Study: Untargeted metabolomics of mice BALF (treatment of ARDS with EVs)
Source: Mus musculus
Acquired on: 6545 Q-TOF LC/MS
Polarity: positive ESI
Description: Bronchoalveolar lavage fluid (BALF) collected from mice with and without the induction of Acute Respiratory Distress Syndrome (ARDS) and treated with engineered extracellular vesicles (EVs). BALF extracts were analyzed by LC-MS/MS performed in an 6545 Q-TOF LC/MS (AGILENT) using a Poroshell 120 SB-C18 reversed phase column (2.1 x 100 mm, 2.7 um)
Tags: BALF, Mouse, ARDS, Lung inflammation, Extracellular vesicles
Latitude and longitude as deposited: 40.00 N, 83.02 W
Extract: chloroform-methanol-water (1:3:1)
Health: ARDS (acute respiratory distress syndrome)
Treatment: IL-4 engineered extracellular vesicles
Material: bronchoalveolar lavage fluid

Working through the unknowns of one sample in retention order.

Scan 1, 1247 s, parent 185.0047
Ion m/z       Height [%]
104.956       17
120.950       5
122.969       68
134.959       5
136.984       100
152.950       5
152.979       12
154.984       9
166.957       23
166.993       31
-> Reads as inorganic or metal-containing ion.

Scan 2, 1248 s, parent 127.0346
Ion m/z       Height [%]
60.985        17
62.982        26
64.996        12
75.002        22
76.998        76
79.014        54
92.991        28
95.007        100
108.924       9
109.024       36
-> Probably not a sample metabolite as such: magnesium adduct ion, MgC3H7N2O2+.

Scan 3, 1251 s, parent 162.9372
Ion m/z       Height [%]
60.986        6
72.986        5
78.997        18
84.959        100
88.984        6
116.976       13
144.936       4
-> Reads as inorganic or metal-containing ion.

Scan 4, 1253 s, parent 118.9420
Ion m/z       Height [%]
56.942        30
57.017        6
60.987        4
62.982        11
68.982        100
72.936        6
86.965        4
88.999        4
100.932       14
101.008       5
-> Reads as inorganic or metal-containing ion.

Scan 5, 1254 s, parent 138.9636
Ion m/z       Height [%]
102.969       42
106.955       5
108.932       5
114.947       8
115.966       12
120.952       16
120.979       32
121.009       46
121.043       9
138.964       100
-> Reads as inorganic or metal-containing ion.

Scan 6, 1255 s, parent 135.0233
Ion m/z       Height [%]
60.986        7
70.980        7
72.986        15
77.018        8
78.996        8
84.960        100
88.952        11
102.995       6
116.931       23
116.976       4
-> Reads as inorganic or metal-containing ion.

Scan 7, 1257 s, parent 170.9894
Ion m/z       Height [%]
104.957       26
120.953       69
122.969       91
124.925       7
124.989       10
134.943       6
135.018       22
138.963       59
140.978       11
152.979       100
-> Reads as inorganic or metal-containing ion.

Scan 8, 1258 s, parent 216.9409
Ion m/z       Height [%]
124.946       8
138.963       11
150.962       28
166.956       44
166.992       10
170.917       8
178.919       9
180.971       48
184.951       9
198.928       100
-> Reads as inorganic or metal-containing ion.

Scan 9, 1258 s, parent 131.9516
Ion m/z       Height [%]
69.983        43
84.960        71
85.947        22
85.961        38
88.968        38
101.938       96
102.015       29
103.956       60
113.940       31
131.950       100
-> Reads as inorganic or metal-containing ion.

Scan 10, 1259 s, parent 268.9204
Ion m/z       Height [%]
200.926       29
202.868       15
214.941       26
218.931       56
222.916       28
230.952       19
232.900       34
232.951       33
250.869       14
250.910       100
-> Reads as inorganic or metal-containing ion.

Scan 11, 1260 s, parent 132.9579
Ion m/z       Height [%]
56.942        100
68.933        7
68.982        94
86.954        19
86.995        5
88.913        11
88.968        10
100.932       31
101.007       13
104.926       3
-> Reads as inorganic or metal-containing ion.

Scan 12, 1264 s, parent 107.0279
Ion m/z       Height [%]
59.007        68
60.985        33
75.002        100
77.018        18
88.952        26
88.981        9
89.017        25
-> Mass differences fit H2O to 89.017, CH2O to 77.018, CH4O to 75.002, C2H6O to 60.985. Formula: undetermined. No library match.

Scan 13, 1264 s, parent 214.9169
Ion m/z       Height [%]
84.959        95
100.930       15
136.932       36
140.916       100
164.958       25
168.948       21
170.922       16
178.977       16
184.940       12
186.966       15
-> Reads as inorganic or metal-containing ion.

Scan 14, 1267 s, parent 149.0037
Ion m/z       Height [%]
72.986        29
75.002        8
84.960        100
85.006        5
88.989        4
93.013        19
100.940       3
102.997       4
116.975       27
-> Reads as inorganic or metal-containing ion.

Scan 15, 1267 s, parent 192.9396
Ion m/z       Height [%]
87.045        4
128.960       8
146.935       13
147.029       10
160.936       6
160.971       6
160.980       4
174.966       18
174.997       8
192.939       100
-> Reads as inorganic or metal-containing ion.
